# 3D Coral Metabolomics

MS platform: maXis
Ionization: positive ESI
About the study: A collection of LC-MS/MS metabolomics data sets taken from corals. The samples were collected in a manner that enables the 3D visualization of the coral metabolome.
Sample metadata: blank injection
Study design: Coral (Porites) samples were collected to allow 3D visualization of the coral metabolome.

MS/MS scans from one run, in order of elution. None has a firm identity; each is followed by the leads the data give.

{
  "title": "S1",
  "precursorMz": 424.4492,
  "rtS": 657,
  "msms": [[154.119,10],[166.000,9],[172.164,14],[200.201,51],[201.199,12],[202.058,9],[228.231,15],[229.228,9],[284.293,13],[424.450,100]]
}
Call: Best ion formula, uncertain: C28H58NO+. This scan alone may not settle the call.

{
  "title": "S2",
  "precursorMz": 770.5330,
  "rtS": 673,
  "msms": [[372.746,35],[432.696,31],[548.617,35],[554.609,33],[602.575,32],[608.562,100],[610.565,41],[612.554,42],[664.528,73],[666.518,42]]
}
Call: Best ion formula, uncertain: C42H77NO9P+. Much of the strong signal is not assigned to this ion.

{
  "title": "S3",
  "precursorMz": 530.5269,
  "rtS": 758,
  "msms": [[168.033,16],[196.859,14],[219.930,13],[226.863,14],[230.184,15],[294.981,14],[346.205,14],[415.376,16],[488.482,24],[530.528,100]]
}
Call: Best ion formula, uncertain: C34H69NNaO+. Another ion of the same compound would help confirm this. Much of the strong signal is not assigned to this ion.
